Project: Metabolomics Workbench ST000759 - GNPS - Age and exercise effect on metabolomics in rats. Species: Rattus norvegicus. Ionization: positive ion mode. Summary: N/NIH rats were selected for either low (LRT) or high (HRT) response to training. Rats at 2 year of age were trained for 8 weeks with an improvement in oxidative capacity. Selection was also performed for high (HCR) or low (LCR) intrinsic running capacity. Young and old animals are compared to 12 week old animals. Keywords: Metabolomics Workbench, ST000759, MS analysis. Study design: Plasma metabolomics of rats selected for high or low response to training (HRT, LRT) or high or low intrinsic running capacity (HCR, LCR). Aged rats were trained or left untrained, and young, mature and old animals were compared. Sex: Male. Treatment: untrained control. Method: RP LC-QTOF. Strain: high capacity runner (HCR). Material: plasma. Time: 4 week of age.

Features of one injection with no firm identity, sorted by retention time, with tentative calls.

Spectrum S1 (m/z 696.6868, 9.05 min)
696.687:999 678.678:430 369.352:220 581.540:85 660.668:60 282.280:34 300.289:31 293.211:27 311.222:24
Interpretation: Tentatively the lipid Cer 44:0;O3 (C44H89NO4, [M+H]+).
Peaks: m/z 696.687 C44H90NO4+ precursor; m/z 678.678 C44H88NO3+ (loss of H2O); m/z 660.668 C44H86NO2+ (loss of 2 H2O); m/z 369.352 C27H45+; m/z 300.289 C18H38NO2+; m/z 282.280 C18H36NO+

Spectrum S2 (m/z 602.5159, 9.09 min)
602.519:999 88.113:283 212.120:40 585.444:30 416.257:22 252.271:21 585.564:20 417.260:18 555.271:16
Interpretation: By mass alone: 88.113 C5H14N+. Candidate ion formulas, none certain: C38H68NO4+ (44% of fragment height).

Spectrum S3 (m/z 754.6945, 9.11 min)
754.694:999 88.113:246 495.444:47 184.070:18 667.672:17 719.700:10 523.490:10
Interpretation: Ion formula C46H92NO6+; adduct and structure open. Likely class: Glycerolipids. A better scan would help confirm this.
Peaks: m/z 754.694 C46H92NO6+ precursor; m/z 495.444 C31H59O4+

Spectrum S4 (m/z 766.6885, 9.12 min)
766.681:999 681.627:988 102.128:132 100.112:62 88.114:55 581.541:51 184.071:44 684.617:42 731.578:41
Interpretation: By mass alone: 102.128 C6H16N+, 100.112 C6H14N+.

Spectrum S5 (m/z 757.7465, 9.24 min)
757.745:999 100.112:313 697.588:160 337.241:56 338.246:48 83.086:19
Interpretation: By mass alone: 100.112 C6H14N+, 83.086 C6H11+.

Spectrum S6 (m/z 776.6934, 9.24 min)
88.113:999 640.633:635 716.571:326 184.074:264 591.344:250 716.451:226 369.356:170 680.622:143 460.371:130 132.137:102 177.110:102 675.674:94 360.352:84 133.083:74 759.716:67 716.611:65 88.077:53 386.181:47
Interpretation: By mass alone: 132.137 C7H18NO+, 88.113 C5H14N+, 88.077 C4H10NO+.

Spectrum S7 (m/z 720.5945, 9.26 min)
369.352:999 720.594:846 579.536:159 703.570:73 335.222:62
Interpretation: Tentatively CCCCCC(O)C=CC1C(=O)C=CC1CC=CCCCC(=O)OC1CCC2(C)C(=CCC3C2CCC2(C)C(C(C)CCCC(C)C)CCC32)C1 or a related isomer (C47H74O4, [M+NH4]+). Likely class: Steroids and steroid derivatives.
Peaks: m/z 720.594 C47H78NO4+ precursor; m/z 703.570 C47H75O4+ (loss of NH3); m/z 579.536 C37H71O4+; m/z 369.352 C27H45+; m/z 335.222 C20H31O4+
Possible structures for C47H74O4 [M+NH4]+ (probability): CCCCCC(O)C=CC1C(=O)C=CC1CC=CCCCC(=O)OC1CCC2(C)C(=CCC3C2CCC2(C)C(C(C)CCCC(C)C)CCC32)C1, p=36%; other, p=64%

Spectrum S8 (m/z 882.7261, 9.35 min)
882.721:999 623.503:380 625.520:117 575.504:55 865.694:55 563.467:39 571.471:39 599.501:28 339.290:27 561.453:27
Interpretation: C55H96NO7+; most likely C55H92O7 as [M+NH4]+. No structure assigned. Likely class: Glycerolipids.
Peaks: m/z 882.721 C55H96NO7+ precursor; m/z 865.694 C55H93O7+ (loss of NH3); m/z 625.520 C41H69O4+; m/z 623.503 C41H67O4+; m/z 599.501 C39H67O4+; m/z 575.504 C37H67O4+; m/z 571.471 C37H63O4+; m/z 563.467 C35H63O5+; m/z 561.453 C35H61O5+; m/z 339.290 C21H39O3+

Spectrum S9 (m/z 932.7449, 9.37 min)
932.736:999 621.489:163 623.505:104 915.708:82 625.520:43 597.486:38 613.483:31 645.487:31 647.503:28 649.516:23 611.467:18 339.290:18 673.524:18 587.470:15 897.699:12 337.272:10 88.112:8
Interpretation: Best ion formula, uncertain: C59H98NO7+.
Peaks: m/z 932.736 C59H98NO7+ precursor; m/z 915.708 C59H95O7+ (loss of NH3); m/z 897.699 C59H93O6+ (loss of H2O + NH3); m/z 673.524 C45H69O4+; m/z 649.516 C43H69O4+; m/z 647.503 C43H67O4+; m/z 645.487 C43H65O4+; m/z 625.520 C41H69O4+; m/z 623.505 C41H67O4+; m/z 621.489 C41H65O4+; m/z 613.483 C39H65O5+; m/z 611.467 C39H63O5+; m/z 597.486 C39H65O4+; m/z 587.470 C37H63O5+; m/z 339.290 C21H39O3+; m/z 337.272 C21H37O3+

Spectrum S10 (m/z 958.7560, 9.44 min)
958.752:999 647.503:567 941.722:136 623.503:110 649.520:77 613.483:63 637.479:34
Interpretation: Best ion formula, uncertain: C61H100NO7+. This ion alone may not settle the call.
Peaks: m/z 958.752 C61H100NO7+ precursor; m/z 941.722 C61H97O7+ (loss of NH3); m/z 649.520 C43H69O4+; m/z 647.503 C43H67O4+; m/z 637.479 C41H65O5+; m/z 623.503 C41H67O4+; m/z 613.483 C39H65O5+

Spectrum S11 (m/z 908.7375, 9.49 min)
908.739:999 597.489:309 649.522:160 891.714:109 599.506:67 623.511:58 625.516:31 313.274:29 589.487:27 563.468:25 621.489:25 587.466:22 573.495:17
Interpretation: C57H98NO7+; most likely C57H94O7 as [M+NH4]+. No structure assigned. Likely class: Glycerolipids.
Peaks: m/z 908.739 C57H98NO7+ precursor; m/z 891.714 C57H95O7+ (loss of NH3); m/z 649.522 C43H69O4+; m/z 625.516 C41H69O4+; m/z 623.511 C37H69NO6+•; m/z 621.489 C41H65O4+; m/z 599.506 C39H67O4+; m/z 597.489 C39H65O4+; m/z 587.466 C37H63O5+; m/z 563.468 C35H63O5+; m/z 313.274 C19H37O3+

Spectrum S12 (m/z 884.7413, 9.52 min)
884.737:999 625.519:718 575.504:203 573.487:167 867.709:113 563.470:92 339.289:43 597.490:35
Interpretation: Best ion formula, uncertain: C55H98NO7+.
Peaks: m/z 884.737 C55H98NO7+ precursor; m/z 867.709 C55H95O7+ (loss of NH3); m/z 625.519 C41H69O4+; m/z 597.490 C39H65O4+; m/z 575.504 C37H67O4+; m/z 573.487 C37H65O4+; m/z 563.470 C35H63O5+; m/z 339.289 C21H39O3+

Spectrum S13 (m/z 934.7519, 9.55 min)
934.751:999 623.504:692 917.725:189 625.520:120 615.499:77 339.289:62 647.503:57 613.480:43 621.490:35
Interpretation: C59H100NO7+; most likely C59H96O7 as [M+NH4]+. No structure assigned. Likely class: Glycerolipids.
Peaks: m/z 934.751 C59H100NO7+ precursor; m/z 917.725 C59H97O7+ (loss of NH3); m/z 647.503 C43H67O4+; m/z 625.520 C41H69O4+; m/z 623.504 C41H67O4+; m/z 621.490 C41H65O4+; m/z 615.499 C39H67O5+; m/z 613.480 C39H65O5+; m/z 339.289 C21H39O3+

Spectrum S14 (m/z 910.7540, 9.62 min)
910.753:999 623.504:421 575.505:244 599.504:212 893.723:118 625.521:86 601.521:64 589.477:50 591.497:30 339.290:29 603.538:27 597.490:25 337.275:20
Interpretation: C57H100NO7+; most likely C57H96O7 as [M+NH4]+. No structure assigned. Likely class: Glycerolipids.
Peaks: m/z 910.753 C57H100NO7+ precursor; m/z 893.723 C57H97O7+ (loss of NH3); m/z 625.521 C41H69O4+; m/z 623.504 C41H67O4+; m/z 603.538 C39H71O4+; m/z 601.521 C39H69O4+; m/z 599.504 C39H67O4+; m/z 597.490 C39H65O4+; m/z 591.497 C37H67O5+; m/z 575.505 C37H67O4+; m/z 339.290 C21H39O3+; m/z 337.275 C21H37O3+

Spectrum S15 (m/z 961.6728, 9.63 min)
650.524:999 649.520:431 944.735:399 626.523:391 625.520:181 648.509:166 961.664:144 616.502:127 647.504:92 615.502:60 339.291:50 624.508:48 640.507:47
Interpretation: Best ion formula, uncertain: C61H94KO6+.
Peaks: m/z 961.664 C61H94KO6+ precursor; m/z 626.523 C43H71K+•; m/z 615.502 C39H67O5+; m/z 339.291 C21H39O3+

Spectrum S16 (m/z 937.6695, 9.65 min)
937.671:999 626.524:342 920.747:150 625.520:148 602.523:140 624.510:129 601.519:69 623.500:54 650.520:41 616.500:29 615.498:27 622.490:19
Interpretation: Best ion formula, uncertain: C59H94KO6+.
Peaks: m/z 937.671 C59H94KO6+ precursor; m/z 650.520 C45H71K+•; m/z 615.498 C39H67O5+; m/z 602.523 C41H71K+•; m/z 601.519 C39H69O4+

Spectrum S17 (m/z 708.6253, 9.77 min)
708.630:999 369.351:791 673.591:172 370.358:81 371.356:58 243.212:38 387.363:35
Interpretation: Tentatively CCCc1oc(CCCCCCCCCCC(=O)OC2CCC3(C)C(=CCC4C3CCC3(C)C(C(C)CCCC(C)C)CCC43)C2)c(C)c1C or a related isomer (C47H78O3, [M+NH4]+). Likely class: Steroids and steroid derivatives.
Peaks: m/z 708.630 C47H82NO3+ precursor; m/z 673.591 C47H77O2+ (loss of H2O + NH3); m/z 387.363 C27H47O+; m/z 370.358 C27H46+•; m/z 369.351 C27H45+; m/z 243.212 C18H27+

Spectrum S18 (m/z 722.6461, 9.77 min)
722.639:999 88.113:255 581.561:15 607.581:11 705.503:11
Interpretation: By mass alone: 88.113 C5H14N+. Candidate ion formulas, none certain: C48H84NO3+ (57% of fragment height).

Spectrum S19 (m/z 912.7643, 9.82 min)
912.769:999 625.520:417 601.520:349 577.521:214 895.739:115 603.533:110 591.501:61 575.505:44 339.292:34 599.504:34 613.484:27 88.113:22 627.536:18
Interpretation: Best ion formula, uncertain: C57H102NO7+.
Peaks: m/z 912.769 C57H102NO7+ precursor; m/z 895.739 C57H99O7+ (loss of NH3); m/z 627.536 C41H71O4+; m/z 625.520 C41H69O4+; m/z 613.484 C39H65O5+; m/z 603.533 C39H71O4+; m/z 601.520 C39H69O4+; m/z 599.504 C39H67O4+; m/z 591.501 C37H67O5+; m/z 577.521 C37H69O4+; m/z 575.505 C37H67O4+; m/z 339.292 C21H39O3+

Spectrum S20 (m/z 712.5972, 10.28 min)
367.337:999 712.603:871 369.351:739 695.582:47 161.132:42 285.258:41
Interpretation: Tentatively the lipid CE 22:7 (C49H74O2, [M+NH4]+).
Peaks: m/z 712.603 C49H78NO2+ precursor; m/z 695.582 C49H75O2+ (loss of NH3); m/z 369.351 C27H45+; m/z 367.337 C27H43+; m/z 285.258 C21H33+; m/z 161.132 C12H17+

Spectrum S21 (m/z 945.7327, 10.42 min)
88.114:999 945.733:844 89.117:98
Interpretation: Ion formula C59H102KO6+; adduct and structure open. This ion alone may not settle the call.

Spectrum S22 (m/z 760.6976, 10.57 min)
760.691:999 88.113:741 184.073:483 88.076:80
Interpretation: By mass alone: 88.113 C5H14N+, 88.076 C4H10NO+.

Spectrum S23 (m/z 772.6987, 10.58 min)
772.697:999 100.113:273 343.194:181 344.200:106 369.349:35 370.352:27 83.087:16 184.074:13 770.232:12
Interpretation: By mass alone: 100.113 C6H14N+, 83.087 C6H11+.

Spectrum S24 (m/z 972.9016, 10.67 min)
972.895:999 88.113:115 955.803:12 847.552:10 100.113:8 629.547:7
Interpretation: Best ion formula, uncertain: C62H118NO6+.
Peaks: m/z 972.895 C62H118NO6+ precursor; m/z 629.547 C41H73O4+

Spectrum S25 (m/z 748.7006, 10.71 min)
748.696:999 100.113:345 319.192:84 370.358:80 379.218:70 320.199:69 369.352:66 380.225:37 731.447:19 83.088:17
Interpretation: Best ion formula, uncertain: C51H90NO2+.
Peaks: m/z 748.696 C51H90NO2+ precursor; m/z 370.358 C27H46+•; m/z 369.352 C27H45+
